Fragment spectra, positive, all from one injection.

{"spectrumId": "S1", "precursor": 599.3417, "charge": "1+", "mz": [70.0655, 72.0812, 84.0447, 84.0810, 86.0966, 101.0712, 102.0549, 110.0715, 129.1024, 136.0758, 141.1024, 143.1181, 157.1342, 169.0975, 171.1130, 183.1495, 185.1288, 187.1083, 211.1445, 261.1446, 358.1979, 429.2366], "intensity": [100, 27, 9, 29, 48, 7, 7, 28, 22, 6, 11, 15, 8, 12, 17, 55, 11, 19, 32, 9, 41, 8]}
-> Tentative composition C27H47N6O9+. Confidence 0.67. RT = 144 s.
Annotated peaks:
m/z 70.0655 C4H8N+
m/z 72.0812 C4H10N+
m/z 84.0447 C4H6NO+
m/z 84.0810 C5H10N+
m/z 86.0966 C5H12N+
m/z 101.0712 C4H9N2O+
m/z 102.0549 C4H8NO2+
m/z 110.0715 C5H8N3+
m/z 136.0758 C8H10NO+
m/z 141.1024 C7H13N2O+
m/z 143.1181 C7H15N2O+
m/z 157.1342 C8H17N2O+
m/z 169.0975 C8H13N2O2+
m/z 171.1130 C8H15N2O2+
m/z 183.1495 C10H19N2O+
m/z 185.1288 C9H17N2O2+
m/z 187.1083 C8H15N2O3+
m/z 211.1445 C11H19N2O2+
m/z 261.1446 C11H21N2O5+
m/z 358.1979 C16H28N3O6+

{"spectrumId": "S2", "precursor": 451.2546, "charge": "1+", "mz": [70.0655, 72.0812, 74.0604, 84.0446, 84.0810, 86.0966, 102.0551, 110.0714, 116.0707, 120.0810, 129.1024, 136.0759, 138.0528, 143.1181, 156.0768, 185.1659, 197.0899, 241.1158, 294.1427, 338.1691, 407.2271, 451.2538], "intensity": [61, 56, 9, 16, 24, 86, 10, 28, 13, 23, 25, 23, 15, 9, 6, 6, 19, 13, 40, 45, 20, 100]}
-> Tentative composition C20H36N4NaO6+. Confidence 0.69. RT = 150 s.
Annotated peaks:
m/z 70.0655 C4H8N+
m/z 72.0812 C4H10N+
m/z 74.0604 C3H8NO+
m/z 84.0446 C4H6NO+
m/z 84.0810 C5H10N+
m/z 86.0966 C5H12N+
m/z 102.0551 C4H8NO2+
m/z 110.0714 C5H8N3+
m/z 116.0707 C5H10NO2+
m/z 120.0810 C8H10N+
m/z 136.0759 C8H10NO+
m/z 138.0528 C5H9NNaO2+
m/z 143.1181 C7H15N2O+
m/z 156.0768 C6H10N3O2+
m/z 185.1659 C10H21N2O+
m/z 197.0899 C7H14N2NaO3+
m/z 241.1158 C9H18N2NaO4+
m/z 294.1427 C12H21N3NaO4+ (C8H15NO2 lost)
m/z 338.1691 C14H25N3NaO5+ (C6H11NO lost)
m/z 407.2271 C18H32N4NaO5+ (C2H4O lost)
m/z 451.2538 C20H36N4NaO6+ (precursor)

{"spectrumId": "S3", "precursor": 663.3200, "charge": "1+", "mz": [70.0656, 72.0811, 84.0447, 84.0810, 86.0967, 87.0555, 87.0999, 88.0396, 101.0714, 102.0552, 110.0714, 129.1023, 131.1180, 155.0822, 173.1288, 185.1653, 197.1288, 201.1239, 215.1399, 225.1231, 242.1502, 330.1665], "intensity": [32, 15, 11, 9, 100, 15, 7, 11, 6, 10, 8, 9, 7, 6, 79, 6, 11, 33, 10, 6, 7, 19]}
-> Likely formula C27H46N6O13 ([M+H]+, ion C27H47N6O13+). Confidence 0.85. RT = 145 s.
Annotated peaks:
m/z 70.0656 C4H8N+
m/z 72.0811 C4H10N+
m/z 84.0447 C4H6NO+
m/z 84.0810 C5H10N+
m/z 86.0967 C5H12N+
m/z 87.0555 C3H7N2O+
m/z 88.0396 C3H6NO2+
m/z 101.0714 C4H9N2O+
m/z 102.0552 C4H8NO2+
m/z 110.0714 C5H8N3+
m/z 131.1180 C6H15N2O+
m/z 155.0822 C7H11N2O2+
m/z 173.1288 C8H17N2O2+
m/z 185.1653 C10H21N2O+
m/z 197.1288 C10H17N2O2+
m/z 201.1239 C9H17N2O3+
m/z 215.1399 C10H19N2O3+
m/z 225.1231 C11H17N2O3+
m/z 242.1502 C11H20N3O3+
m/z 330.1665 C14H24N3O6+

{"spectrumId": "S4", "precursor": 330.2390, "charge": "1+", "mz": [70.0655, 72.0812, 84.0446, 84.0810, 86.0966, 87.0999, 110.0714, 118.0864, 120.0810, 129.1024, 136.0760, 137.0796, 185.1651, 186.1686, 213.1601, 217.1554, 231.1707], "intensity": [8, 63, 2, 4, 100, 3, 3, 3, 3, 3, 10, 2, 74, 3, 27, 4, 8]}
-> Likely formula C16H31N3O4 ([M+H]+, ion C16H32N3O4+). Confidence 1.00. RT = 142 s.
Annotated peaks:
m/z 70.0655 C4H8N+
m/z 72.0812 C4H10N+
m/z 86.0966 C5H12N+
m/z 136.0760 C8H10NO+ (C8H22N2O3 lost)
m/z 185.1651 C10H21N2O+ (C6H11NO3 lost)
m/z 213.1601 C11H21N2O2+ (C5H11NO2 lost)
m/z 217.1554 C10H21N2O3+ (C6H11NO lost)
m/z 231.1707 C11H23N2O3+ (C5H9NO lost)
Ranked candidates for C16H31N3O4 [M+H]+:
Leu-Val-Val, CC(C)CC(N)C(=O)NC(C(=O)NC(C(=O)O)C(C)C)C(C)C 11%
Ile-Val-Val, CCC(C)C(N)C(=O)NC(C(=O)NC(C(=O)O)C(C)C)C(C)C 5%
Val-Ile-Val, CCC(C)C(NC(=O)C(N)C(C)C)C(=O)NC(C(=O)O)C(C)C 5%
Val-Leu-Val, CC(C)CC(NC(=O)C(N)C(C)C)C(=O)NC(C(=O)O)C(C)C 3%
none of these 76%

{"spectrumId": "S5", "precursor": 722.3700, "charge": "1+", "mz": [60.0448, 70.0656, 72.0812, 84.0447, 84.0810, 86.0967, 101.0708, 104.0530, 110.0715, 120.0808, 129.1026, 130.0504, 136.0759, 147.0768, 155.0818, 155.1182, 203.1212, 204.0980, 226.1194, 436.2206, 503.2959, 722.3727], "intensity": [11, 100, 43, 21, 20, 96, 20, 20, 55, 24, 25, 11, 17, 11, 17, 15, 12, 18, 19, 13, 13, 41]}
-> Likely formula C31H53N7O11 ([M+Na]+, ion C31H53N7NaO11+). Another ion of the same compound would help confirm this. Confidence 0.73. RT = 151 s.
Annotated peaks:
m/z 60.0448 C2H6NO+
m/z 70.0656 C4H8N+
m/z 72.0812 C4H10N+
m/z 84.0447 C4H6NO+
m/z 84.0810 C5H10N+
m/z 86.0967 C5H12N+
m/z 101.0708 C4H9N2O+
m/z 110.0715 C5H8N3+
m/z 120.0808 C8H10N+
m/z 130.0504 C5H8NO3+
m/z 136.0759 C8H10NO+
m/z 147.0768 C5H11N2O3+
m/z 155.0818 C7H11N2O2+
m/z 155.1182 C8H15N2O+
m/z 226.1194 C10H16N3O3+
m/z 722.3727 C31H53N7NaO11+ (precursor)

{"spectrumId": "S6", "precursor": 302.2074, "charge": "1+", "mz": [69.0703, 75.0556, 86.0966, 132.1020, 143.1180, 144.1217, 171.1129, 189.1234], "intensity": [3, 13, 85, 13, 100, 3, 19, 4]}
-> Tentatively Gly-Leu-Ile, CCC(C)C(NC(=O)C(CC(C)C)NC(=O)CN)C(=O)O or a related isomer (C14H27N3O4, [M+H]+). Confidence 0.50. RT = 157 s.
Annotated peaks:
m/z 75.0556 C2H7N2O+
m/z 86.0966 C5H12N+
m/z 132.1020 C6H14NO2+ (C8H14N2O2 lost)
m/z 143.1180 C7H15N2O+ (C7H13NO3 lost)
m/z 171.1129 C8H15N2O2+ (C6H13NO2 lost)
m/z 189.1234 C8H17N2O3+ (C6H11NO lost)
Ranked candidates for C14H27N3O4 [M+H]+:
Gly-Ile-Ile, CCC(C)C(NC(=O)C(NC(=O)CN)C(C)CC)C(=O)O 17%
Gly-Leu-Ile, CCC(C)C(NC(=O)C(CC(C)C)NC(=O)CN)C(=O)O 5%
Gly-Ile-Leu, CCC(C)C(NC(=O)CN)C(=O)NC(CC(C)C)C(=O)O 4%
none of these 74%

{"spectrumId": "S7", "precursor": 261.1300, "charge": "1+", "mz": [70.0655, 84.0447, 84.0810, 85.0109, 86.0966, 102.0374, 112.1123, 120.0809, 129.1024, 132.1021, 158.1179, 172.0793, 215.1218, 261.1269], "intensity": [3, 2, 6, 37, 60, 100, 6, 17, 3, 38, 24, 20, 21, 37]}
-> Formula: undetermined. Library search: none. RT = 146 s

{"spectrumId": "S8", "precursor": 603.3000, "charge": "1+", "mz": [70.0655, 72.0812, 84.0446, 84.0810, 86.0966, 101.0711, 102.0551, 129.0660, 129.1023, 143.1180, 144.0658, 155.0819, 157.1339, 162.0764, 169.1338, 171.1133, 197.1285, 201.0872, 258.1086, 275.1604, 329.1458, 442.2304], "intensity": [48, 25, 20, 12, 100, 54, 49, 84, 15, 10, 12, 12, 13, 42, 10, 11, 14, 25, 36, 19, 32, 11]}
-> By mass alone: 171.1133 C8H15N2O2+, 169.1338 C9H17N2O+, 162.0764 C6H12NO4+, 157.1339 C8H17N2O+, 155.0819 C7H11N2O2+, 144.0658 C6H10NO3+, 143.1180 C7H15N2O+, 129.0660 C5H9N2O2+, 102.0551 C4H8NO2+, 101.0711 C4H9N2O+, 86.0966 C5H12N+, 84.0810 C5H10N+, 84.0446 C4H6NO+, 72.0812 C4H10N+, 70.0655 C4H8N+. Formula: undetermined. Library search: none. RT = 145 s

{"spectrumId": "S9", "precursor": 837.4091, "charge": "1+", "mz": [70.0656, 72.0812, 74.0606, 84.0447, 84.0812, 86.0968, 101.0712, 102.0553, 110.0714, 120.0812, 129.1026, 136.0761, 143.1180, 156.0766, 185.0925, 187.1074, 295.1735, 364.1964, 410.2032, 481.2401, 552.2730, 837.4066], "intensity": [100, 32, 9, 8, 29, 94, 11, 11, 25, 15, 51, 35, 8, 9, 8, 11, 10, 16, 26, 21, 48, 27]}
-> By mass alone: 156.0766 C6H10N3O2+, 143.1180 C7H15N2O+, 136.0761 C8H10NO+, 120.0812 C8H10N+, 110.0714 C5H8N3+, 102.0553 C4H8NO2+, 101.0712 C4H9N2O+, 86.0968 C5H12N+, 84.0812 C5H10N+, 84.0447 C4H6NO+, 74.0606 C3H8NO+, 72.0812 C4H10N+, 70.0656 C4H8N+. Formula: undetermined. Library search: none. RT = 149 s

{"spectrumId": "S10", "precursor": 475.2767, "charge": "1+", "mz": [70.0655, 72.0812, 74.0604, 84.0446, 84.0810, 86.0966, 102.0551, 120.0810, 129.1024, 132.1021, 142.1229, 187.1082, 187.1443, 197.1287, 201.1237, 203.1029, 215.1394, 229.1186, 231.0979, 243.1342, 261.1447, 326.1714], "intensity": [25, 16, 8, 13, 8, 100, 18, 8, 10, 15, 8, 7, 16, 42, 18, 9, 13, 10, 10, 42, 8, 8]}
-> Likely formula C21H38N4O8 ([M+H]+, ion C21H39N4O8+). Confidence 0.87. RT = 153 s.
Annotated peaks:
m/z 70.0655 C4H8N+
m/z 72.0812 C4H10N+
m/z 74.0604 C3H8NO+
m/z 84.0446 C4H6NO+
m/z 84.0810 C5H10N+
m/z 86.0966 C5H12N+
m/z 102.0551 C4H8NO2+
m/z 120.0810 C8H10N+
m/z 132.1021 C6H14NO2+
m/z 142.1229 C8H16NO+
m/z 187.1082 C8H15N2O3+
m/z 187.1443 C9H19N2O2+
m/z 197.1287 C10H17N2O2+
m/z 201.1237 C9H17N2O3+
m/z 203.1029 C8H15N2O4+
m/z 215.1394 C10H19N2O3+
m/z 229.1186 C10H17N2O4+
m/z 231.0979 C9H15N2O5+
m/z 243.1342 C11H19N2O4+
m/z 261.1447 C11H21N2O5+
m/z 326.1714 C15H24N3O5+ (C6H15NO3 lost)

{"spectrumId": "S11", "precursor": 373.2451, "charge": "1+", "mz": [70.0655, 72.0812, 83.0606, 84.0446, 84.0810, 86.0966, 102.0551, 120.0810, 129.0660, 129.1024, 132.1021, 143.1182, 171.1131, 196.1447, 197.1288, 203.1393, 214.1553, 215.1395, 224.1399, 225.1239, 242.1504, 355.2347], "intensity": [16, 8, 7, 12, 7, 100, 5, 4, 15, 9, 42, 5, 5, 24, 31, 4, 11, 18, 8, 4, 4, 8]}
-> Tentatively Gln-Leu-Ile, CCC(C)C(NC(=O)C(CC(C)C)NC(=O)C(N)CCC(N)=O)C(=O)O or a related isomer (C17H32N4O5, [M+H]+). Confidence 0.52. RT = 152 s.
Annotated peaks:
m/z 70.0655 C4H8N+
m/z 72.0812 C4H10N+
m/z 83.0606 C4H7N2+
m/z 84.0446 C4H6NO+
m/z 84.0810 C5H10N+
m/z 86.0966 C5H12N+
m/z 102.0551 C4H8NO2+
m/z 129.0660 C5H9N2O2+
m/z 132.1021 C6H14NO2+
m/z 143.1182 C7H15N2O+
m/z 171.1131 C8H15N2O2+
m/z 196.1447 C10H18N3O+ (C7H15NO4 lost)
m/z 197.1288 C10H17N2O2+ (C7H16N2O3 lost)
m/z 203.1393 C9H19N2O3+ (C8H14N2O2 lost)
m/z 214.1553 C10H20N3O2+ (C7H13NO3 lost)
m/z 215.1395 C10H19N2O3+ (C7H14N2O2 lost)
m/z 224.1399 C11H18N3O2+ (C6H15NO3 lost)
m/z 225.1239 C11H17N2O3+ (C6H16N2O2 lost)
m/z 242.1504 C11H20N3O3+ (C6H13NO2 lost)
m/z 355.2347 C17H31N4O4+ (H2O lost)
Ranked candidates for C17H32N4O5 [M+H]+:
Gln-Ile-Leu, CCC(C)C(NC(=O)C(N)CCC(N)=O)C(=O)NC(CC(C)C)C(=O)O 8%
Gln-Leu-Ile, CCC(C)C(NC(=O)C(CC(C)C)NC(=O)C(N)CCC(N)=O)C(=O)O 5%
Gln-Leu-Leu, CC(C)CC(NC(=O)C(CC(C)C)NC(=O)C(N)CCC(N)=O)C(=O)O 5%
none of these 82%

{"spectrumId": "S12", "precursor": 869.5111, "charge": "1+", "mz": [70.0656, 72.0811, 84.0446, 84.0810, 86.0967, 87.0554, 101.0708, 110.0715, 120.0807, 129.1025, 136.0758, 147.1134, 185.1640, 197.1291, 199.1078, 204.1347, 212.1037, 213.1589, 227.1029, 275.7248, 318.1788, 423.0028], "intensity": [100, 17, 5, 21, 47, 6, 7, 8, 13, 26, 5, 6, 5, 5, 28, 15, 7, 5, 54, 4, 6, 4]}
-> Tentative composition C39H69N10O12+. Confidence 0.78. RT = 154 s.
Annotated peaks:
m/z 70.0656 C4H8N+
m/z 72.0811 C4H10N+
m/z 84.0446 C4H6NO+
m/z 84.0810 C5H10N+
m/z 86.0967 C5H12N+
m/z 87.0554 C3H7N2O+
m/z 101.0708 C4H9N2O+
m/z 110.0715 C5H8N3+
m/z 120.0807 C8H10N+
m/z 136.0758 C8H10NO+
m/z 147.1134 C6H15N2O2+
m/z 197.1291 C10H17N2O2+
m/z 199.1078 C9H15N2O3+
m/z 204.1347 C8H18N3O3+
m/z 212.1037 C9H14N3O3+
m/z 227.1029 C10H15N2O4+

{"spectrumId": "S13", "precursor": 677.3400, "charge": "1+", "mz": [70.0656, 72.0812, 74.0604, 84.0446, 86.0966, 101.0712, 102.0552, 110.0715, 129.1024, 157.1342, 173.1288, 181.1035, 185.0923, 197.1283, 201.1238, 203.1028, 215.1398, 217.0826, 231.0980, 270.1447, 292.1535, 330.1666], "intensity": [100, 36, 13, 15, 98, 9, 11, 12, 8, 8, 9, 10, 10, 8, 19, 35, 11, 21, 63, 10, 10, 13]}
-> By mass alone: 173.1288 C8H17N2O2+, 157.1342 C8H17N2O+, 110.0715 C5H8N3+, 102.0552 C4H8NO2+, 101.0712 C4H9N2O+, 86.0966 C5H12N+, 84.0446 C4H6NO+, 74.0604 C3H8NO+, 72.0812 C4H10N+, 70.0656 C4H8N+. Formula: undetermined. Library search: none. RT = 156 s

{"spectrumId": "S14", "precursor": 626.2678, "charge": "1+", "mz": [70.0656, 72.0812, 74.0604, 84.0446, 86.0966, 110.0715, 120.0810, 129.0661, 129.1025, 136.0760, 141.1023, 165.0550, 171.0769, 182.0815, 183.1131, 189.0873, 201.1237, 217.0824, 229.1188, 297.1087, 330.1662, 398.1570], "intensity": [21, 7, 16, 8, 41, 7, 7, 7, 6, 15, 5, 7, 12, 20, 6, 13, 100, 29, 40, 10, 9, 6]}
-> Tentatively CC(C)CC(NC(=O)C(N)CC(=O)O)C(=O)NC(C(=O)NC(CC(=O)O)C(=O)NC(Cc1ccc(O)cc1)C(=O)O)C(C)O or a related isomer (C27H39N5O12, [M+H]+). Likely class: Polypeptides. Confidence 0.52. RT = 151 s.
Annotated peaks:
m/z 70.0656 C4H8N+
m/z 72.0812 C4H10N+
m/z 74.0604 C3H8NO+
m/z 84.0446 C4H6NO+
m/z 86.0966 C5H12N+
m/z 110.0715 C5H8N3+
m/z 120.0810 C8H10N+
m/z 129.0661 C5H9N2O2+
m/z 136.0760 C8H10NO+
m/z 141.1023 C7H13N2O+
m/z 165.0550 C9H9O3+
m/z 171.0769 C7H11N2O3+
m/z 182.0815 C9H12NO3+
m/z 183.1131 C9H15N2O2+
m/z 189.0873 C7H13N2O4+
m/z 201.1237 C9H17N2O3+
m/z 217.0824 C8H13N2O5+
m/z 229.1188 C10H17N2O4+
m/z 297.1087 C13H17N2O6+
m/z 330.1662 C14H24N3O6+
m/z 398.1570 C17H24N3O8+
Ranked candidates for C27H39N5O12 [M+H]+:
CC(C)CC(NC(=O)C(N)CC(=O)O)C(=O)NC(C(=O)NC(CC(=O)O)C(=O)NC(Cc1ccc(O)cc1)C(=O)O)C(C)O 52%
none of these 48%

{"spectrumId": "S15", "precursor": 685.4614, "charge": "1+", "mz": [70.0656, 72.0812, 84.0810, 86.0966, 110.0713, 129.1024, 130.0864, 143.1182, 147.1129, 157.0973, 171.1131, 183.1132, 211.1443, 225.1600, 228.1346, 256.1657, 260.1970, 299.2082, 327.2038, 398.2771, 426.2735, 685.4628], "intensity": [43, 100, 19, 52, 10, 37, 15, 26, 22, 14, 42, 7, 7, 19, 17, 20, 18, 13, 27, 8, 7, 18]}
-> Likely formula C32H60N8O8 ([M+H]+, ion C32H61N8O8+). Confidence 0.82. RT = 147 s.
Annotated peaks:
m/z 70.0656 C4H8N+
m/z 72.0812 C4H10N+
m/z 84.0810 C5H10N+
m/z 86.0966 C5H12N+
m/z 110.0713 C5H8N3+
m/z 130.0864 C6H12NO2+
m/z 143.1182 C7H15N2O+
m/z 147.1129 C6H15N2O2+
m/z 157.0973 C7H13N2O2+
m/z 171.1131 C8H15N2O2+
m/z 183.1132 C9H15N2O2+
m/z 211.1443 C11H19N2O2+
m/z 225.1600 C12H21N2O2+
m/z 228.1346 C10H18N3O3+
m/z 256.1657 C12H22N3O3+
m/z 260.1970 C12H26N3O3+
m/z 299.2082 C14H27N4O3+
m/z 685.4628 C32H61N8O8+ (precursor)

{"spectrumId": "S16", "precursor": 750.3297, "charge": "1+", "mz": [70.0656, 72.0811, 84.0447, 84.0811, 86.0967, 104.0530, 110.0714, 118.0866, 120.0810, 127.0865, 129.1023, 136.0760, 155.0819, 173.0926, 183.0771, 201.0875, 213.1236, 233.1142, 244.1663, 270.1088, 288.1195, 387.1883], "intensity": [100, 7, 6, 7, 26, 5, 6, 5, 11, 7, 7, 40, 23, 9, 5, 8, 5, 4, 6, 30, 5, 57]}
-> Tentative composition C31H49N7NaO13+. Another ion of the same compound would help confirm this. Confidence 0.56. RT = 147 s.
Annotated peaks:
m/z 70.0656 C4H8N+
m/z 72.0811 C4H10N+
m/z 84.0447 C4H6NO+
m/z 84.0811 C5H10N+
m/z 86.0967 C5H12N+
m/z 110.0714 C5H8N3+
m/z 118.0866 C5H12NO2+
m/z 120.0810 C8H10N+
m/z 127.0865 C6H11N2O+
m/z 136.0760 C8H10NO+
m/z 155.0819 C7H11N2O2+
m/z 173.0926 C7H13N2O3+
m/z 183.0771 C8H11N2O3+
m/z 201.0875 C8H13N2O4+
m/z 213.1236 C10H17N2O3+
m/z 244.1663 C11H22N3O3+

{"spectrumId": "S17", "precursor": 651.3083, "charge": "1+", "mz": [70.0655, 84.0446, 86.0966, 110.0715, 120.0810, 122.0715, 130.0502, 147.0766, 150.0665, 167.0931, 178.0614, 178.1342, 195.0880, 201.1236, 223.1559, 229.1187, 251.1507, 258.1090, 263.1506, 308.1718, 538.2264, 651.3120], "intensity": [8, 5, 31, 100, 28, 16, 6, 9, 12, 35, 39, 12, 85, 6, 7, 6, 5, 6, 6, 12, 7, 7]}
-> By mass alone: 167.0931 C7H11N4O+, 147.0766 C5H11N2O3+, 130.0502 C5H8NO3+, 122.0715 C6H8N3+, 120.0810 C8H10N+, 110.0715 C5H8N3+, 86.0966 C5H12N+, 84.0446 C4H6NO+, 70.0655 C4H8N+. Formula: undetermined. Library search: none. RT = 155 s

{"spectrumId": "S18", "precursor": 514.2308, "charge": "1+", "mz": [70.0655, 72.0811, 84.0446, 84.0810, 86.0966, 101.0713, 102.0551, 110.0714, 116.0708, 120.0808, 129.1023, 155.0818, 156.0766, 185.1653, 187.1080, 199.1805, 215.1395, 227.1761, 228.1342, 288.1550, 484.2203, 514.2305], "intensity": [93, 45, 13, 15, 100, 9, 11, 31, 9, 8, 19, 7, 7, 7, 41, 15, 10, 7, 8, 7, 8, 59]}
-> By mass alone: 156.0766 C6H10N3O2+, 155.0818 C7H11N2O2+, 120.0808 C8H10N+, 116.0708 C5H10NO2+, 110.0714 C5H8N3+, 102.0551 C4H8NO2+, 101.0713 C4H9N2O+, 86.0966 C5H12N+, 84.0810 C5H10N+, 84.0446 C4H6NO+, 72.0811 C4H10N+, 70.0655 C4H8N+. Formula: undetermined. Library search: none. RT = 147 s

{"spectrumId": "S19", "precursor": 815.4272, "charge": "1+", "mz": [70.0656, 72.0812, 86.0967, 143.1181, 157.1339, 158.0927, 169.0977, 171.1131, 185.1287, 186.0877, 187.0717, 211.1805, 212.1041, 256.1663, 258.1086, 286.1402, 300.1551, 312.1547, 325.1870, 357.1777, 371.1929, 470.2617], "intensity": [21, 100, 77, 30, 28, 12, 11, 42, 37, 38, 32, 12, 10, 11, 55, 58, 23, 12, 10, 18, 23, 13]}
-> By mass alone: 171.1131 C8H15N2O2+, 169.0977 C8H13N2O2+, 158.0927 C6H12N3O2+, 157.1339 C8H17N2O+, 143.1181 C7H15N2O+, 86.0967 C5H12N+, 72.0812 C4H10N+, 70.0656 C4H8N+. Formula: undetermined. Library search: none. RT = 149 s

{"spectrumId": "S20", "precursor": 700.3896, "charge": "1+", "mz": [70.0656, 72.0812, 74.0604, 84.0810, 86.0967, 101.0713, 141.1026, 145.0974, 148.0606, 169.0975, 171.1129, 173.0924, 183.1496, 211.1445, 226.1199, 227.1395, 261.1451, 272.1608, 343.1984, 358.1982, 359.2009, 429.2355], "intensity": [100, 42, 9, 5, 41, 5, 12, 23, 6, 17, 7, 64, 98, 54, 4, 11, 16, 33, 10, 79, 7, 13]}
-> Likely formula C31H53N7O11 ([M+H]+, ion C31H54N7O11+). Confidence 0.79. RT = 150 s.
Annotated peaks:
m/z 70.0656 C4H8N+
m/z 72.0812 C4H10N+
m/z 74.0604 C3H8NO+
m/z 84.0810 C5H10N+
m/z 86.0967 C5H12N+
m/z 101.0713 C4H9N2O+
m/z 141.1026 C7H13N2O+
m/z 145.0974 C6H13N2O2+
m/z 148.0606 C5H10NO4+
m/z 169.0975 C8H13N2O2+
m/z 171.1129 C8H15N2O2+
m/z 173.0924 C7H13N2O3+
m/z 183.1496 C10H19N2O+
m/z 211.1445 C11H19N2O2+
m/z 227.1395 C11H19N2O3+
m/z 272.1608 C12H22N3O4+
m/z 343.1984 C15H27N4O5+
Ranked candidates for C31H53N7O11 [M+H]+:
CC(C)CC(NC(=O)C1CCCN1C(=O)C(C)NC(=O)C(NC(=O)C(C)NC(=O)C(N)C(C)O)C(C)C)C(=O)NC(CCC(=O)O)C(=O)O (in silico) 13%
none of these 87%

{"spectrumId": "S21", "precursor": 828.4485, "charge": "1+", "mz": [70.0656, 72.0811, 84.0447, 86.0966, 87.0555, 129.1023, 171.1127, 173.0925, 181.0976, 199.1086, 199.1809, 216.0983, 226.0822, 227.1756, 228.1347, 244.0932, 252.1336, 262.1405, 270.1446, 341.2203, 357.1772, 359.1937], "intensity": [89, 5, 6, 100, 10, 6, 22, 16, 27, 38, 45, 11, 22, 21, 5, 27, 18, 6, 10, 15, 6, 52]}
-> Likely formula C36H61N9O13 ([M+H]+, ion C36H62N9O13+). Confidence 0.71. RT = 143 s.
Annotated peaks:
m/z 70.0656 C4H8N+
m/z 72.0811 C4H10N+
m/z 84.0447 C4H6NO+
m/z 86.0966 C5H12N+
m/z 87.0555 C3H7N2O+
m/z 171.1127 C8H15N2O2+
m/z 173.0925 C7H13N2O3+
m/z 181.0976 C9H13N2O2+
m/z 199.1086 C9H15N2O3+
m/z 199.1809 C11H23N2O+
m/z 216.0983 C8H14N3O4+
m/z 226.0822 C9H12N3O4+
m/z 227.1756 C12H23N2O2+
m/z 228.1347 C10H18N3O3+
m/z 244.0932 C9H14N3O5+
m/z 270.1446 C12H20N3O4+

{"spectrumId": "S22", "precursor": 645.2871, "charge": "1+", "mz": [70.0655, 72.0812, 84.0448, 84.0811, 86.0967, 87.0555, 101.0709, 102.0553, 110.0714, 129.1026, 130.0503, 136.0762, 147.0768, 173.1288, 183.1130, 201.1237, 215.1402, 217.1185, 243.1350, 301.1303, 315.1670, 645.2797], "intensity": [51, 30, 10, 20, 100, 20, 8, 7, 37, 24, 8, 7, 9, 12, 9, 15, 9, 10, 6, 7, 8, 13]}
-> Likely formula C28H42N6O10 ([M+Na]+, ion C28H42N6NaO10+). Another ion of the same compound would help confirm this. Confidence 0.78. RT = 147 s.
Annotated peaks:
m/z 70.0655 C4H8N+
m/z 72.0812 C4H10N+
m/z 84.0448 C4H6NO+
m/z 84.0811 C5H10N+
m/z 86.0967 C5H12N+
m/z 87.0555 C3H7N2O+
m/z 101.0709 C4H9N2O+
m/z 102.0553 C4H8NO2+
m/z 110.0714 C5H8N3+
m/z 130.0503 C5H8NO3+
m/z 136.0762 C8H10NO+
m/z 147.0768 C5H11N2O3+
m/z 173.1288 C8H17N2O2+
m/z 183.1130 C9H15N2O2+
m/z 201.1237 C9H17N2O3+
m/z 645.2797 C28H42N6NaO10+ (precursor)

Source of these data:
Organism or sample type: Mus musculus
MS platform: Q Exactive
Preparation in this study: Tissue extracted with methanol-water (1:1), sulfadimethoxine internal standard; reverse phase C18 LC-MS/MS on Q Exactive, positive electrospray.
Extract: methanol-water (1:1)
Method: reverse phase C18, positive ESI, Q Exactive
Title: ABX 3D Mouse Plates 1-16
MassIVE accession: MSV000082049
